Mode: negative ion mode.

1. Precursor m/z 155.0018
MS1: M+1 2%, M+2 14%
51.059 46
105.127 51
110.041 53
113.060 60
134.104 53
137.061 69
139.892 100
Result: Ion formula probably C3H7O5S-. A better scan would help confirm this. Eluted at 29.0 min.

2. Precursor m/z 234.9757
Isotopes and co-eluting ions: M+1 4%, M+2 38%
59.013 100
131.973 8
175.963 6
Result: Small ions: 59.013 C2H3O2-. Formula candidates: C6H4ClN2O6- 0.24. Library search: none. Eluted at 28.9 min.

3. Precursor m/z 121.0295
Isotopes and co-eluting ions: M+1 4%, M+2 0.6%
77.973 1
93.035 2 C6H5O- (loss of CO)
121.030 100 precursor
Result: Ion C7H5O2-, likely [M-H]- of C7H6O2; structure open. A better scan would help confirm this. (p = 0.83). Eluted at 29.4 min.
Possible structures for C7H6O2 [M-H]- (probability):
- 0.31 3-Hydroxybenzaldehyde, O=Cc1cccc(O)c1
- 0.07 2-hydroxy-4-methylidenecyclohexa-2,5-dien-1-one, C=C1C=CC(=O)C(O)=C1
- 0.04 2-Hydroxybenzaldehyde, O=Cc1ccccc1O
- 0.58 none of these

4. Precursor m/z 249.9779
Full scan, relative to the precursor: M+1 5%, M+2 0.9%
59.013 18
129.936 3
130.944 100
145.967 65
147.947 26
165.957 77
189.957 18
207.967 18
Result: Likely inorganic or metal-containing ion. (p = 0.80). Eluted at 29.1 min.

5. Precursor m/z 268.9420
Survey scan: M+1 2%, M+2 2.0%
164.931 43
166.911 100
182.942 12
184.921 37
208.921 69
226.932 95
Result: Likely inorganic or metal-containing ion. (p = 0.80). Eluted at 29.1 min.

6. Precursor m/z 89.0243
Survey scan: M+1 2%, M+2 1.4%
59.013 52 C2H3O2- (loss of CH2O)
60.993 27 CHO3- (loss of C2H4)
68.977 2
89.024 100 precursor
Result: Ion C3H5O3-, likely [M-H]- of C3H6O3; structure open. (p = 0.71). Eluted at 29.0 min.
Possible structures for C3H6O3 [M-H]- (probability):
- 0.16 3-hydroxypropionic acid, O=C(O)CCO
- 0.12 Dihydroxyacetone, O=C(CO)CO
- 0.06 monoethyl carbonate, CCOC(=O)O
- 0.04 oxetane-2,2-diol, OC1(O)CCO1
- 0.03 Lactic acid, CC(O)C(=O)O
- 0.59 none of these

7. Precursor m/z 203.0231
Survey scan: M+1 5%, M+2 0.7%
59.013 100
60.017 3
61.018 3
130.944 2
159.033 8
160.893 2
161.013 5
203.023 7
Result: Small ions: 59.013 C2H3O2-. Formula candidates: C6H8N2O4P- 0.36; C4H11O7S- 0.16. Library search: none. Eluted at 29.0 min.

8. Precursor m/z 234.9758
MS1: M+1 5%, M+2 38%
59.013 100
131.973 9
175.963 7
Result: Small ions: 59.013 C2H3O2-. Formula candidates: C6H4ClN2O6- 0.36. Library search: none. Eluted at 28.6 min.

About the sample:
Organism: Mus musculus
Acquired on: Thermo Exactive Plus Orbitrap
This injection: method: HILIC, negative mode; time: 9 h; material: bone marrow-derived macrophages; genotype: wild type; treatment: cystine starvation plus LPS; chromatography: HILIC; XBridge BEH Amide (150 x 2.1mm, 2.5um)
Study: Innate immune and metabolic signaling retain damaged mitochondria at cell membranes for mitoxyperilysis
